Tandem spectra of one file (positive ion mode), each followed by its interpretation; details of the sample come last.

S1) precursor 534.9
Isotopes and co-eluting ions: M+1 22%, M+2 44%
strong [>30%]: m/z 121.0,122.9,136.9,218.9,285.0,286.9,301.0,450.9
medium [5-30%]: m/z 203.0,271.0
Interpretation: Reads as inorganic or metal-containing ion. This scan alone may not settle the call. It comes off at 18.4 min. CE 20.

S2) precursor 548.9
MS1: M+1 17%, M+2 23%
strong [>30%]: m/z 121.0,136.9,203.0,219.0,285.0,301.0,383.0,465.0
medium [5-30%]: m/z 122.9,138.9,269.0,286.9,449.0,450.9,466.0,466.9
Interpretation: Reads as inorganic or metal-containing ion. This scan alone may not settle the call. It comes off at 18.3 min. CE 20.

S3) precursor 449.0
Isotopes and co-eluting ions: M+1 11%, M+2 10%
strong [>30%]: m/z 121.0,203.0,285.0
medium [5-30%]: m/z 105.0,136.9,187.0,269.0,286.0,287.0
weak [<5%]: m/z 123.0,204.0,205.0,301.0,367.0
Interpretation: Reads as inorganic or metal-containing ion. This scan alone may not settle the call. It comes off at 18.0 min. CE 20.

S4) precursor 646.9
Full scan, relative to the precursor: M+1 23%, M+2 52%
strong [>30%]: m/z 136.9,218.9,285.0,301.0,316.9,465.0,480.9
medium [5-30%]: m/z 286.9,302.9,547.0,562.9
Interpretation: Reads as inorganic or metal-containing ion. This scan alone may not settle the call. It comes off at 18.3 min. CE 20.

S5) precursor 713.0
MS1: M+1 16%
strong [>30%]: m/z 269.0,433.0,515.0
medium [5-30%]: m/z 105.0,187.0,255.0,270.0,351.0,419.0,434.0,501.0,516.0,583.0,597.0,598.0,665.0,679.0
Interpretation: Reads as multiply charged ion. This ion alone may not settle the call. It comes off at 17.4 min. CE 20.

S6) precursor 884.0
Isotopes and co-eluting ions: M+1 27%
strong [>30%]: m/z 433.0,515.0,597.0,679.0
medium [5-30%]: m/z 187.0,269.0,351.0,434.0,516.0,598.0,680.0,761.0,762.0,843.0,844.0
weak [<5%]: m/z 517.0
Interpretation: Reads as multiply charged ion. This ion alone may not settle the call. It comes off at 17.5 min. CE 20.

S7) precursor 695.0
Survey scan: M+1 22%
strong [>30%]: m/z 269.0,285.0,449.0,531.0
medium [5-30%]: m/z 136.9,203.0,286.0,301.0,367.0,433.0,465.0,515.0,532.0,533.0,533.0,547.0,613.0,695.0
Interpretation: Probably not a sample metabolite as such: salt cluster ion, C14H24O18PNa8+. This scan alone may not settle the call. It comes off at 18.1 min. CE 20.

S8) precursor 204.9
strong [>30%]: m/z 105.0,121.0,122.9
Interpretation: Reads as inorganic or metal-containing ion. This scan alone may not settle the call. It comes off at 18.3 min. CE 20.

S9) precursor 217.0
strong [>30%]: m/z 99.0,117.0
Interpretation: Reads as inorganic or metal-containing ion. This scan alone may not settle the call. It comes off at 22.1 min. CE 20.

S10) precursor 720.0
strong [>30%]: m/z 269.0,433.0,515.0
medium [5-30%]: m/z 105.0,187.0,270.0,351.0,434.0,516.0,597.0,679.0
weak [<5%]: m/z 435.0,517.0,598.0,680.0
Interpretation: Reads as multiply charged ion. This ion alone may not settle the call. It comes off at 17.5 min. CE 20.

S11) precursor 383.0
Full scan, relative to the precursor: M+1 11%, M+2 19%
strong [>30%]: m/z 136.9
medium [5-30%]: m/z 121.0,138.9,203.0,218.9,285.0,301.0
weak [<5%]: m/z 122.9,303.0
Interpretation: Reads as inorganic or metal-containing ion. This scan alone may not settle the call. It comes off at 18.3 min. CE 20.

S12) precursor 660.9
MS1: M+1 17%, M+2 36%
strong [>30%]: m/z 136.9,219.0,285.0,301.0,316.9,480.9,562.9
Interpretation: Reads as inorganic or metal-containing ion. This scan alone may not settle the call. It comes off at 18.3 min. CE 20.

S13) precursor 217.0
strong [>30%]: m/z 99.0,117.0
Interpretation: Reads as inorganic or metal-containing ion. This scan alone may not settle the call. It comes off at 25.9 min. CE 20.

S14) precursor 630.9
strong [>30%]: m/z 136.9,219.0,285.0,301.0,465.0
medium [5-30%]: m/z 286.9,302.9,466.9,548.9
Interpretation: Reads as inorganic or metal-containing ion. This scan alone may not settle the call. It comes off at 18.4 min. CE 20.

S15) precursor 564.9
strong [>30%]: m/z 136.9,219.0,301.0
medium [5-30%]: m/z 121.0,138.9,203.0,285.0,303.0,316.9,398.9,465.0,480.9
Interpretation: Reads as inorganic or metal-containing ion. This scan alone may not settle the call. It comes off at 18.4 min. CE 20.

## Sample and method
Species: Homo sapiens
Acquired on: Bruker Impact II QqTOF
Method: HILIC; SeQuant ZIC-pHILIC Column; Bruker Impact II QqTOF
Material: serum
Clinical group: decompensated NAFLD-related cirrhosis
Run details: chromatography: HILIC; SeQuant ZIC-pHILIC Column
Project: Cirrhosis-related metabolomics study
